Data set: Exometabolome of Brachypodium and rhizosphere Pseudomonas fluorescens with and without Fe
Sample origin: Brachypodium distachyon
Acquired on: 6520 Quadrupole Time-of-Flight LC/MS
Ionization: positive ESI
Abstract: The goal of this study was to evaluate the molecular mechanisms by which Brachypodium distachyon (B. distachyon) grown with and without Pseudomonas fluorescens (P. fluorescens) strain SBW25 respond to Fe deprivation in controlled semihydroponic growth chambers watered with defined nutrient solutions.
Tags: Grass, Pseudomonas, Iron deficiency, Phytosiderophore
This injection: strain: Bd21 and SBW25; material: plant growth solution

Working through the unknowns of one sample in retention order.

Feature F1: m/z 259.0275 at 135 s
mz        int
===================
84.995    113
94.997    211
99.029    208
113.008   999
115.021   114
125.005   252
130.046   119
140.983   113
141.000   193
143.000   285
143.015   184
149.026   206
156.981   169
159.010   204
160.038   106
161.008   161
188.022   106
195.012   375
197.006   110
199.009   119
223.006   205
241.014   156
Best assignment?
Losses from the precursor: 2 H2O to 223.006, CH2O2 + H2O to 195.012.

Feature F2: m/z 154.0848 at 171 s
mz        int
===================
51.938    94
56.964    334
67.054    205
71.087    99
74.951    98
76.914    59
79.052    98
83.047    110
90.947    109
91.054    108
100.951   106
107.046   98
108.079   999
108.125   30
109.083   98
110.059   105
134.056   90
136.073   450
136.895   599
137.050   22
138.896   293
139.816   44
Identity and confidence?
Composition C8H12NO2+; not identified further. This scan alone may not settle the call.

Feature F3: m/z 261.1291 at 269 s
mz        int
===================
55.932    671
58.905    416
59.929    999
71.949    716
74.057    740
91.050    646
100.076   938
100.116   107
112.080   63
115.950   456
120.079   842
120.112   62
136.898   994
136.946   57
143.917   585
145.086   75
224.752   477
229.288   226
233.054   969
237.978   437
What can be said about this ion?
Low-mass fragments fit 120.112 C4H14N3O+.

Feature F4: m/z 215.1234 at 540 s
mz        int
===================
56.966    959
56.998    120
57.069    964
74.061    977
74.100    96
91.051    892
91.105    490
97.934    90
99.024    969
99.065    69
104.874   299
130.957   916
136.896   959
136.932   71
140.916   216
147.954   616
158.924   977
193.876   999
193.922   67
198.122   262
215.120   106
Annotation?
Low-mass fragments fit 99.065 C3H7N4+, 57.069 C4H9+.

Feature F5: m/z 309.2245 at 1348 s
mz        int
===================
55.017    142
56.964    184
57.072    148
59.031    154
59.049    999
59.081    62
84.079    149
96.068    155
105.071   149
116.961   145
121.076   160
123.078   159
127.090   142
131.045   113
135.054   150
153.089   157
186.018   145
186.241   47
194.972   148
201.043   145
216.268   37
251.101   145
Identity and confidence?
Low-mass fragments fit 59.049 C3H7O+, 55.017 C3H3O+.

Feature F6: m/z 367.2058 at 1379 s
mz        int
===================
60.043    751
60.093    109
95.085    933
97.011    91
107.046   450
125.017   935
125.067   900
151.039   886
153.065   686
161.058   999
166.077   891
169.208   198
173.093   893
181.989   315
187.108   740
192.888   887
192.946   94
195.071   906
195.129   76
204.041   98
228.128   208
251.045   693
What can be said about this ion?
Low-mass fragments fit 95.085 C7H11+, 60.043 C2H6NO+.

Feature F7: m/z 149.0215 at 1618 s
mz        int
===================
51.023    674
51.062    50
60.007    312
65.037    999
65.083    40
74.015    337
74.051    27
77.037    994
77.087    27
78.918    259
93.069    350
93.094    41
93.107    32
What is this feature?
Ion formula probably C8H5O3+. This scan alone may not settle the call.
Peaks:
51.023 C4H3+ (loss of C4H2O3)
65.037 C5H5+ (loss of C3O3)
77.037 C6H5+ (loss of C2O3)

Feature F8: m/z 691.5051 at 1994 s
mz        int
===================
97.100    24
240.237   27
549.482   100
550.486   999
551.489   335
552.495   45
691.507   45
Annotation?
Composition C37H73NO8P+; not identified further. The selected precursor is its M+1 isotope peak.

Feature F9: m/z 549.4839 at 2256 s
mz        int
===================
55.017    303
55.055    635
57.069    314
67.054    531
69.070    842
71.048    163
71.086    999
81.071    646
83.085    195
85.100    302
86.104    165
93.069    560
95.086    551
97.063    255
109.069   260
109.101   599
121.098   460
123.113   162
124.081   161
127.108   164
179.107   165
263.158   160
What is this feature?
Ion formula probably C35H65O4+.
Peaks:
55.017 C3H3O+
55.055 C4H7+
57.069 C4H9+
67.054 C5H7+
69.070 C5H9+
71.048 C4H7O+
71.086 C5H11+
83.085 C6H11+
85.100 C6H13+
93.069 C7H9+
95.086 C7H11+
97.063 C6H9O+
109.101 C8H13+
